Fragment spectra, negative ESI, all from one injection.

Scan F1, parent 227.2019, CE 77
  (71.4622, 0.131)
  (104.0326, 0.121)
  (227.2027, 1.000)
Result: Ion formula C14H27O2-; adduct and structure open. This scan alone may not settle the call. Elutes at 4.7 min.

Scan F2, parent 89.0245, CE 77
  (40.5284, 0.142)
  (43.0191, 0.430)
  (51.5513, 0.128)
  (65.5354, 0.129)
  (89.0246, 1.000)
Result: Ion formula C3H5O3-; adduct and structure open. This scan alone may not settle the call. Elutes at 4.7 min.
Assigned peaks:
- 43.0191 = C2H3O- (CH2O2 lost)
- 89.0246 = C3H5O3- precursor

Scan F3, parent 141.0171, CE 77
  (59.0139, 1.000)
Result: Tentative composition C4H6NaO4-. Another ion of the same compound would help confirm this. Elutes at 4.7 min.
Assigned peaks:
- 59.0139 = C2H3O2- (C2H3NaO2 lost)

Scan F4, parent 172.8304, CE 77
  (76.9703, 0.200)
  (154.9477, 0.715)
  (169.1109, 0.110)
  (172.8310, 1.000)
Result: Reads as inorganic or metal-containing ion. This scan alone may not settle the call. Elutes at 4.7 min.

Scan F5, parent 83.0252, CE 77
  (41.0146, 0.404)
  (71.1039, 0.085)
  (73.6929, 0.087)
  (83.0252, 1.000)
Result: Ion formula C3H3N2O-; adduct and structure open. This scan alone may not settle the call. Elutes at 4.7 min.
Ranked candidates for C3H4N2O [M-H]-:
- 1,3-Dihydroimidazol-2-one, O=c1[nH]cc[nH]1, p=0.09
- Cyanoacetamide, N#CCC(N)=O, p=0.06
- 4H-1,3-oxazol-5-imine, N=C1CN=CO1, p=0.04
- not listed, p=0.81

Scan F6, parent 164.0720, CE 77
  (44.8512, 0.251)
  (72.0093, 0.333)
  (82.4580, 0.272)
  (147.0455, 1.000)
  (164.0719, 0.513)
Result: [M-H]- of C9H11NO2: Phenylalanine, NC(Cc1ccccc1)C(=O)O. Elutes at 4.7 min.
Assigned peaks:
- 72.0093 = C2H2NO2- (C7H8 lost)
- 147.0455 = C9H7O2- (NH3 lost)
- 164.0719 = C9H10NO2- precursor
Ranked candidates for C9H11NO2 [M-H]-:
- Phenylalanine, NC(Cc1ccccc1)C(=O)O, p=0.97
- not listed, p=0.03

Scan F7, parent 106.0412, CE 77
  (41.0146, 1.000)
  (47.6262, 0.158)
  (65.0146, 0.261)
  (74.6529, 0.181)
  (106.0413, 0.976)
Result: Likely formula C5H5N3 ([M-H]-, ion C5H4N3-). Elutes at 4.7 min.
Assigned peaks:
- 65.0146 = C3HN2- (C2H3N lost)
- 106.0413 = C5H4N3- precursor
Ranked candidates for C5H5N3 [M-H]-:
- 5-ethynyl-1H-imidazol-2-amine, C#Cc1cnc(N)[nH]1, p=0.11
- CC(CC#N)=NC#N (in silico), p=0.04
- not listed, p=0.85

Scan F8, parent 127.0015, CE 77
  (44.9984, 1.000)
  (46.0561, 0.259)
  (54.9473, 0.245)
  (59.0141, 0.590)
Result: Likely salt cluster ion: C3H4O4Na-. This scan alone may not settle the call. Elutes at 4.7 min.

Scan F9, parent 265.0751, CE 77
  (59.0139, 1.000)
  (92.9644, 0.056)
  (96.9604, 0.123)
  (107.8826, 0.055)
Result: Likely formula C10H18O6S ([M-H]-, ion C10H17O6S-). Elutes at 4.7 min.
Assigned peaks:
- 59.0139 = C2H3O2-
- 92.9644 = CHO3S- (C9H16O3 lost)
- 96.9604 = HO4S- (C10H16O2 lost)

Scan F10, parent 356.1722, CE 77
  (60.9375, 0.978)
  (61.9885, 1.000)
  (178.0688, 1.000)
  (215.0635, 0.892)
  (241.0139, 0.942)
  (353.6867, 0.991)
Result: Tentative composition C17H26NO7-. This scan alone may not settle the call. Some main peaks are unassigned, so the spectrum may be mixed. Elutes at 4.7 min.

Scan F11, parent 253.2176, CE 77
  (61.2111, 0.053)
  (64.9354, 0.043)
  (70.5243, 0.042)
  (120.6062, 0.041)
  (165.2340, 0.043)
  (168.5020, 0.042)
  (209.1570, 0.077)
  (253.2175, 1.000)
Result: Ion formula C16H29O2-; adduct and structure open. This scan alone may not settle the call. Elutes at 4.7 min.

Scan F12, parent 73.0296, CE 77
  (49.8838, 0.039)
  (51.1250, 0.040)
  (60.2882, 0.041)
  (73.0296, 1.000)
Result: Ion formula C3H5O2-; adduct and structure open. This scan alone may not settle the call. Elutes at 4.7 min.

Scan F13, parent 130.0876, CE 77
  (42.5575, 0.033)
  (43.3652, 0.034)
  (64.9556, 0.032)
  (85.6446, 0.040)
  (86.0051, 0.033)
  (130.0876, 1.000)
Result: Ion formula C6H12NO2-; adduct and structure open. This scan alone may not settle the call. Elutes at 4.7 min.

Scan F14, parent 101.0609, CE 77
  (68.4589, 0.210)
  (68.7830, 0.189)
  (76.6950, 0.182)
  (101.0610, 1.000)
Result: Tentative composition C5H9O2-. This scan alone may not settle the call. Elutes at 4.7 min.

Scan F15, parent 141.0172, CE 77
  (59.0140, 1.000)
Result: Tentative composition C4H6NaO4-. Another ion of the same compound would help confirm this. Elutes at 4.7 min.
Assigned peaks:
- 59.0140 = C2H3O2- (C2H3NaO2 lost)

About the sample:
Species: Escherichia coli
Mass spectrometer: Thermo Orbitrap Exploris 240
Material: bacterial cell pellet
Time: 2 h
Strain: clinical isolate
Dose: 4x MIC
Title: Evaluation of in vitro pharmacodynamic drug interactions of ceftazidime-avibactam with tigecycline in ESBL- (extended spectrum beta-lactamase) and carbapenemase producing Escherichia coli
